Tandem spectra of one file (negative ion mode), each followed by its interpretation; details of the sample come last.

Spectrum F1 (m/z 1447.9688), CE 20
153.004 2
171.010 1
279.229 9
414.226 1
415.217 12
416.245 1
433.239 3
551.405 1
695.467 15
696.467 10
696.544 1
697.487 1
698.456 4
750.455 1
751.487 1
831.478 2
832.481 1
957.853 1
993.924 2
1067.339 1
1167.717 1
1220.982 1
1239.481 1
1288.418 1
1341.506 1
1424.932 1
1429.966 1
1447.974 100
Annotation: Tentative composition C81H141O17P2-. It comes off at 6.9 min.

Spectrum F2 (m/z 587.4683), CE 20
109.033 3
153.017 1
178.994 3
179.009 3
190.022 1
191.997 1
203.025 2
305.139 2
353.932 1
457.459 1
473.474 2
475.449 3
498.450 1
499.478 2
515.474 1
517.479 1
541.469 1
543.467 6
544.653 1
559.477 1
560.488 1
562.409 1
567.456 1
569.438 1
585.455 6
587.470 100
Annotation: Tentative composition C37H63O5-. This scan alone may not settle the call. It comes off at 7.3 min.

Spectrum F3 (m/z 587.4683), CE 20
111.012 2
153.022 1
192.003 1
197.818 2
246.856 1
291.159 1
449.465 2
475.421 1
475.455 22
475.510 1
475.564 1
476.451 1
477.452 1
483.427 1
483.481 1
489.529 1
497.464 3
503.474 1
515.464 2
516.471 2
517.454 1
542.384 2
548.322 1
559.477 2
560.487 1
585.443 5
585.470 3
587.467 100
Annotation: Tentative composition C37H63O5-. This scan alone may not settle the call. It comes off at 7.3 min.
Peak assignments: 475.455: C32H59O2-; 587.467: precursor

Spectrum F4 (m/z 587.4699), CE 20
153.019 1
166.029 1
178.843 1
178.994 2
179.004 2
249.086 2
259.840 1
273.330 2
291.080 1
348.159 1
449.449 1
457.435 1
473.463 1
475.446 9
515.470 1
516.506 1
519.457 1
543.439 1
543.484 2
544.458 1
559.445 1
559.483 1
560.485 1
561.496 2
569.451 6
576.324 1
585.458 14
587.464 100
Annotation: Tentative composition C37H63O5-. This scan alone may not settle the call. It comes off at 7.3 min.

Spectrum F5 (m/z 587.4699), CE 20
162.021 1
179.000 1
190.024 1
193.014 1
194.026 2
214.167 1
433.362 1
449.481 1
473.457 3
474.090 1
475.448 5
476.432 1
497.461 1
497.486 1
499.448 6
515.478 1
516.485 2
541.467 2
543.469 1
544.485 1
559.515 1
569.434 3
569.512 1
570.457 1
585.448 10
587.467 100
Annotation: Tentative composition C37H63O5-. This scan alone may not settle the call. It comes off at 7.3 min.

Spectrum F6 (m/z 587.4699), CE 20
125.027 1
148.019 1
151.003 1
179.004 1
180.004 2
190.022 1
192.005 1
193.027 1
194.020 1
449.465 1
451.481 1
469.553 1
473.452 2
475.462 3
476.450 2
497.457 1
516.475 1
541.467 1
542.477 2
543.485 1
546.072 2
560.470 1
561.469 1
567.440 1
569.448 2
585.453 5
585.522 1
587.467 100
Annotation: Tentative composition C37H63O5-. This scan alone may not settle the call. It comes off at 7.3 min.

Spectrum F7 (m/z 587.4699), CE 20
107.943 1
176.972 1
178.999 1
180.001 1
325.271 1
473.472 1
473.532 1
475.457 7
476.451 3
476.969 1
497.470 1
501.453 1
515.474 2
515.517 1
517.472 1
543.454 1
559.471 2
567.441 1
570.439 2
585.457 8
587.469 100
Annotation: Tentative composition C37H63O5-. It comes off at 7.3 min.

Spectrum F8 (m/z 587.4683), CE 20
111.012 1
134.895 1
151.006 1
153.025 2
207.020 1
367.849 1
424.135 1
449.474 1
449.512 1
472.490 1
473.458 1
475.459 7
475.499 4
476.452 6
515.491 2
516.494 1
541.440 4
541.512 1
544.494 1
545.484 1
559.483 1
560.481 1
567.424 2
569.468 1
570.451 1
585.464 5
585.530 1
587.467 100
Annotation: Tentative composition C37H63O5-. This scan alone may not settle the call. It comes off at 7.3 min.

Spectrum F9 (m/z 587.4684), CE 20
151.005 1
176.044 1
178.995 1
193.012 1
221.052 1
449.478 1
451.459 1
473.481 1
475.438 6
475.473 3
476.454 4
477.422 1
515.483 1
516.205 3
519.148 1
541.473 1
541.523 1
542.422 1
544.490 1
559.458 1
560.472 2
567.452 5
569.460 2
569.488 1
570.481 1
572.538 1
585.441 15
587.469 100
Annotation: Tentative composition C37H63O5-. This scan alone may not settle the call. It comes off at 7.4 min.

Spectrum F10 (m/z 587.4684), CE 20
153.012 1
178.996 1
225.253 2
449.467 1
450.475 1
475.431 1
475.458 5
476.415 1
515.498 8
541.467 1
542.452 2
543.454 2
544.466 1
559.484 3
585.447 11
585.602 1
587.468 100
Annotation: Tentative composition C37H63O5-. This scan alone may not settle the call. It comes off at 7.4 min.

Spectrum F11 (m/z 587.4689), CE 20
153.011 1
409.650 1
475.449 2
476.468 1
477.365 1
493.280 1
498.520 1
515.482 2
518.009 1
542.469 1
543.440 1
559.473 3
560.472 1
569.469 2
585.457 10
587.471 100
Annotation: Tentative composition C37H63O5-. It comes off at 7.4 min.

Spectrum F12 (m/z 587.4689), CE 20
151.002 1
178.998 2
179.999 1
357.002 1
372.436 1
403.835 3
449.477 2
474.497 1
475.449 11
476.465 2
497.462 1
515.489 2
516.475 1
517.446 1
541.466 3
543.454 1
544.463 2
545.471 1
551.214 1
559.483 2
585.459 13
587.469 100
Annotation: Tentative composition C37H63O5-. This scan alone may not settle the call. It comes off at 7.4 min.

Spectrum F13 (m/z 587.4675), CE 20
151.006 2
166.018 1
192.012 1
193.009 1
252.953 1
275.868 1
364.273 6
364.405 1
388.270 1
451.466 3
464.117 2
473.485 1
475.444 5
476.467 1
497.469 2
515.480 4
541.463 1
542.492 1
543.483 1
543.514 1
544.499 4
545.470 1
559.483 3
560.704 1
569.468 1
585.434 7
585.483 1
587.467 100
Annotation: Tentative composition C37H63O5-. This scan alone may not settle the call. It comes off at 7.4 min.

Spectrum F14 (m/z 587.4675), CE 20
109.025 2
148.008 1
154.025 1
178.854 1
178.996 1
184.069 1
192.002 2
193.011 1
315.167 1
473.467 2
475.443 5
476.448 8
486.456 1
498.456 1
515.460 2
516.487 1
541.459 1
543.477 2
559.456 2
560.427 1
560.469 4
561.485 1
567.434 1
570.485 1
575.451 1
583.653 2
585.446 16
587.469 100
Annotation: Tentative composition C37H63O5-. This scan alone may not settle the call. It comes off at 7.4 min.

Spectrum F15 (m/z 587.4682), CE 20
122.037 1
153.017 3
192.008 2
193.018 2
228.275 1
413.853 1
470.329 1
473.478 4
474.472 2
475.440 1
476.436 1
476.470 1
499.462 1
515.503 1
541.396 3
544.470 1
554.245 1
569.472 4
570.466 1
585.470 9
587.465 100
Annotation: Tentative composition C37H63O5-. This scan alone may not settle the call. It comes off at 7.4 min.

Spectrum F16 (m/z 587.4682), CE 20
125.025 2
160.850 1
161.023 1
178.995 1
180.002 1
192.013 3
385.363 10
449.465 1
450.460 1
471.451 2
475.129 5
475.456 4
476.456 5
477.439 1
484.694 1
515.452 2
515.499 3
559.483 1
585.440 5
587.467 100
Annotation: Tentative composition C37H63O5-. This scan alone may not settle the call. It comes off at 7.4 min.

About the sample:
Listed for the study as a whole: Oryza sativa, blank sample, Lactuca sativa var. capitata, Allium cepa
MS platform: Waters Xevo G2 Q-Tof
Sample metadata: tissue: leaf, stem; organism: Glehnia littoralis
Data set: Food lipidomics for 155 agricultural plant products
